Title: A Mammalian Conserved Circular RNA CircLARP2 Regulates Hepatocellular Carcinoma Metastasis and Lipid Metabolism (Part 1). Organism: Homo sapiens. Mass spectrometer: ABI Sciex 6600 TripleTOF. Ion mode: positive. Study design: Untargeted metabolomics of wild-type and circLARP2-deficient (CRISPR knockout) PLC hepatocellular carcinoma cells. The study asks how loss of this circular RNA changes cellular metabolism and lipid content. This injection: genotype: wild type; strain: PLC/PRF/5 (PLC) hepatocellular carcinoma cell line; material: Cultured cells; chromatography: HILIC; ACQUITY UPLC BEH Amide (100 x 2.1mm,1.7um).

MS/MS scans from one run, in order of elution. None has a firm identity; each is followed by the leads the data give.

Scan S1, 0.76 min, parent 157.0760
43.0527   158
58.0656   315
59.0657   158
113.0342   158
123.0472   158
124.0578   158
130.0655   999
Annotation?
C10H9N2+; most likely C10H8N2 as [M+H]+. No structure assigned.

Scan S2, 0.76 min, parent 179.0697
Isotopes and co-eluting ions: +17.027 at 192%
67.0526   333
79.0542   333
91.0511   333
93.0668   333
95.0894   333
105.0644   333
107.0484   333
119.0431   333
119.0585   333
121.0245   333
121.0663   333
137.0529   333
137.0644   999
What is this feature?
Ion formula C10H11O3+; adduct and structure open. This ion alone may not settle the call. Much of the strong signal is not assigned to this ion.

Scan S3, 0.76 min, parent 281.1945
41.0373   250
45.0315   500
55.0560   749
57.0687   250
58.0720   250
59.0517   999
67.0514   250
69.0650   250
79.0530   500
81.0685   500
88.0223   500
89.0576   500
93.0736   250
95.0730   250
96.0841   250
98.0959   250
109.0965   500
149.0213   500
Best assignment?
Fragments with one fitting formula: 98.0959 C6H12N+, 57.0687 C4H9+, 41.0373 C3H5+. The spectrum may be mixed.

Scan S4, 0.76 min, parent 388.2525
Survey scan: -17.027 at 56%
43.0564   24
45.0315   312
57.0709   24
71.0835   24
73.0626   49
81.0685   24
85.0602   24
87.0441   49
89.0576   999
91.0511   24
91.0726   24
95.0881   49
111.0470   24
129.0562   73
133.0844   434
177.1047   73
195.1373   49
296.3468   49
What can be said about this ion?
Best ion formula, uncertain: C16H38NO9+. This spectrum alone may not be enough to confirm it. Much of the strong signal is not assigned to this ion.

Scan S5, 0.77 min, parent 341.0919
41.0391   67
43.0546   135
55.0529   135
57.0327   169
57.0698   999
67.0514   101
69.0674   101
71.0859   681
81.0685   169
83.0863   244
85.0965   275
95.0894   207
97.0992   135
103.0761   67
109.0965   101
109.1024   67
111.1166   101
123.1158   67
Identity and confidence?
Fragments with one fitting formula: 111.1166 C8H15+, 109.1024 C8H13+, 103.0761 C5H11O2+, 83.0863 C6H11+, 71.0859 C5H11+, 57.0698 C4H9+, 57.0327 C3H5O+, 55.0529 C4H7+, 43.0546 C3H7+, 41.0391 C3H5+. The spectrum may be mixed.

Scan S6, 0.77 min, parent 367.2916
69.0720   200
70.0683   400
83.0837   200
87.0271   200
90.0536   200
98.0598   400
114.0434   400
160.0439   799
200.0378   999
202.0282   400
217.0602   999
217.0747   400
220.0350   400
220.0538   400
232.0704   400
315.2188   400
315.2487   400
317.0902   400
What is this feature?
Fragments with one fitting formula: 90.0536 C3H8NO2+. The spectrum may be mixed.

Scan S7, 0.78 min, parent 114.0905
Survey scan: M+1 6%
41.0391   999 <C3H5+ (loss of C3H7NO)>
43.0306   599
44.0142   999 <CH2NO+ (loss of C5H10)>
44.0496   799 <C2H6N+ (loss of C4H6O)>
54.0317   200
55.0144   200
55.0529   599 <C4H7+ (loss of C2H5NO)>
56.0489   599 <C3H6N+ (loss of C3H6O)>
67.0491   200
68.0446   200
69.0662   400
77.0382   400
79.0530   599 <C6H7+ (loss of H2O + NH3)>
79.0592   200
86.0584   200
114.0929   400
Best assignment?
Likely Caprolactam, OC1=NCCCCC1 (C6H11NO, [M+H]+). Class: Lactams. A better scan would help confirm this. (p = 0.87).
Ranked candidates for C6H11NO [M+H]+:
87% Caprolactam, OC1=NCCCCC1
3% Cyclohexanone oxime, ON=C1CCCCC1
10% not listed

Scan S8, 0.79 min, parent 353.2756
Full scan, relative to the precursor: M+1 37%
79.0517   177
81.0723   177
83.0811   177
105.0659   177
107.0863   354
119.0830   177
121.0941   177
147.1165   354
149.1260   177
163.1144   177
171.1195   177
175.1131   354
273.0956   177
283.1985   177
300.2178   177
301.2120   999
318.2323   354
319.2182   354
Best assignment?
Fragments with one fitting formula: 147.1165 C11H15+, 107.0863 C8H11+.

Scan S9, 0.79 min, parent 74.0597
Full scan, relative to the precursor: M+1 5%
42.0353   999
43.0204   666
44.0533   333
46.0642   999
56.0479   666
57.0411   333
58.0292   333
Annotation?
Ion formula C3H8NO+; adduct and structure open. A better scan would help confirm this.

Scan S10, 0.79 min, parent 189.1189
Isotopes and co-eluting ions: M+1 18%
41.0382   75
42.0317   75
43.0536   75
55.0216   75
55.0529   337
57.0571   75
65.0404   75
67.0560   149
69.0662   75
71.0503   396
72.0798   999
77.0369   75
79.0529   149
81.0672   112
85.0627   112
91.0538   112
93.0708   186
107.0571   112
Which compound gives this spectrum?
Not annotated.

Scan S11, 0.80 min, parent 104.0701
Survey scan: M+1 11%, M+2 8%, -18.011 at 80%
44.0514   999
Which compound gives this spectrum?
Ion formula C4H10NO2+; adduct and structure open. A better scan would help confirm this. Much of the strong signal is not assigned to this ion.

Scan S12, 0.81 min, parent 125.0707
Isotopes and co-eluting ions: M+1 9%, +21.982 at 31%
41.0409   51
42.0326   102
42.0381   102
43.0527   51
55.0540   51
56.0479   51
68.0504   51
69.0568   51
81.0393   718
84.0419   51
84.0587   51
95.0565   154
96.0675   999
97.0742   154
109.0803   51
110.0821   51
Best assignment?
C6H9N2O+; most likely C6H8N2O as [M+H]+. No structure assigned.

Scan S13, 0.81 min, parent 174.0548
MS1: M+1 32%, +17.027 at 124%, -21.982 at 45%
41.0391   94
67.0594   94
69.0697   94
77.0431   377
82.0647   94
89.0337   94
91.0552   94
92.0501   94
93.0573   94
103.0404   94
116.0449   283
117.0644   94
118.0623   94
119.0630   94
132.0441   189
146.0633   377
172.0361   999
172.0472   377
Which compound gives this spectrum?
Neutral losses: C2H2O to 132.0441. Fragments with one fitting formula: 92.0501 C6H6N+, 91.0552 C7H7+, 41.0391 C3H5+.

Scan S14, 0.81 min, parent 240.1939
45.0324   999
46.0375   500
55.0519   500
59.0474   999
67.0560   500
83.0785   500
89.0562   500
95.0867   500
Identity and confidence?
Best ion formula, uncertain: C12H27NNaO2+. This ion alone may not settle the call. Much of the strong signal is not assigned to this ion. The spectrum may be mixed.

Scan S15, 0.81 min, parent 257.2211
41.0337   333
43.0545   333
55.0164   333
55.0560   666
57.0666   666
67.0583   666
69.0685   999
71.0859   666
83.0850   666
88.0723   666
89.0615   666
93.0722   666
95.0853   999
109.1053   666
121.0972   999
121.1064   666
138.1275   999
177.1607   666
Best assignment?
Ion formula C14H29N2O2+; adduct and structure open. This ion alone may not settle the call. The spectrum may be mixed.
